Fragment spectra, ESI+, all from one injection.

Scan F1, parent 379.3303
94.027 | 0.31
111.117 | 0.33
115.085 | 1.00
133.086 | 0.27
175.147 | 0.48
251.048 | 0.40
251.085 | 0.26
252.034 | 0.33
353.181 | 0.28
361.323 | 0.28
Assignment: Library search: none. No confident formula. By mass alone: 115.085 C5H11N2O+, 111.117 C8H15+. RT 7.2 min.

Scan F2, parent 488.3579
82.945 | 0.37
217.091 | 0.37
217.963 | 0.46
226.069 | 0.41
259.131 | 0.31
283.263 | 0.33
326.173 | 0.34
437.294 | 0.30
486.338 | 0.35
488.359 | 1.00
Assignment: Best ion formula, uncertain: C24H51NNaO7+. This ion alone may not settle the call. RT 7.3 min.

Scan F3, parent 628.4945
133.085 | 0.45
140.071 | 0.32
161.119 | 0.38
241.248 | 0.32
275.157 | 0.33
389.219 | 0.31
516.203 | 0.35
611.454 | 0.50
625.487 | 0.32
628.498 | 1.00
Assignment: Best ion formula, uncertain: C32H70NO10+. This scan alone may not settle the call. Some main peaks are unassigned, so the spectrum may be mixed. RT 7.6 min.

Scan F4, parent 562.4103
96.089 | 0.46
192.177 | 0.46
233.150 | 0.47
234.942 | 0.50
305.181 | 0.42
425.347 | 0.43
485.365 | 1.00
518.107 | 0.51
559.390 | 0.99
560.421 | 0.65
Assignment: Best ion formula, uncertain: C33H56NO6+. Some main peaks are unassigned, so the spectrum may be mixed. RT 7.9 min.

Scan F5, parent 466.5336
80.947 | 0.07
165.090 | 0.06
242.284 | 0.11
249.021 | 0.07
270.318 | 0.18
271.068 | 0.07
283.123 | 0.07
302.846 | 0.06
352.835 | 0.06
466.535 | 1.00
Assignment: Best ion formula, uncertain: C32H68N+. RT 8.5 min.

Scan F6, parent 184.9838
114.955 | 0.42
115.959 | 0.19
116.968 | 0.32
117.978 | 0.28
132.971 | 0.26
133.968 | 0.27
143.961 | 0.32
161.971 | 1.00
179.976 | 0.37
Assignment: Reads as inorganic or metal-containing ion. RT 8.7 min.

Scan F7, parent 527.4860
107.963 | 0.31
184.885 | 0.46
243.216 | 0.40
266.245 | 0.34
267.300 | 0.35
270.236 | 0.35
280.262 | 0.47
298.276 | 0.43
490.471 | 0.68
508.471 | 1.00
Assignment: Best ion formula, uncertain: C32H64NO4+. The selected precursor is its M+1 isotope peak. RT 8.8 min.

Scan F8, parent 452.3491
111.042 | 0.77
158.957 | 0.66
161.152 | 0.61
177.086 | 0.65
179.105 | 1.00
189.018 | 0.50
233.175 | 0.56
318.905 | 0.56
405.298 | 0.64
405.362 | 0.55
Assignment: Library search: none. No confident formula. By mass alone: 161.152 C9H21O2+. RT 8.9 min.

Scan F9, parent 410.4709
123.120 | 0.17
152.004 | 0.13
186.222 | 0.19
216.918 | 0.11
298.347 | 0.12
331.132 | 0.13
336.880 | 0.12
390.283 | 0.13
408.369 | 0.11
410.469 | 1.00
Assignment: Best ion formula, uncertain: C28H60N+. RT 9.2 min.

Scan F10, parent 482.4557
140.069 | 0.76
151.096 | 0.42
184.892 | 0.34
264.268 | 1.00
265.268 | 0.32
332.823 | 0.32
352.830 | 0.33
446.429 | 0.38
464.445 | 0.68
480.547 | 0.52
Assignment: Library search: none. Candidate ion formulas, none certain: C30H60NO3+ (35% of fragment height). If right, neutral C30H59NO3, [M+H]+. Under C30H60NO3+: fragments: 464.445 C30H58NO2+, 264.268 C18H34N+, 140.069 C7H10NO2+. Precursor loses H2O to 464.445. RT 9.2 min.

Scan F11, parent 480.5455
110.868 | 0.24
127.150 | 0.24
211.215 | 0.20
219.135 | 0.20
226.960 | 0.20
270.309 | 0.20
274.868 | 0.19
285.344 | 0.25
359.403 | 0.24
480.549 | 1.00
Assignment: Best ion formula, uncertain: C33H70N+. This scan alone may not settle the call. Some main peaks are unassigned, so the spectrum may be mixed. RT 9.4 min.

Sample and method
Organism: Homo sapiens
MS platform: maXis
Material: skin swab, Foot
Method: C18 positive ESI, maXis Q-TOF
Treatment: personal products before study
Time: week 0.5
Clinical group: healthy
Title: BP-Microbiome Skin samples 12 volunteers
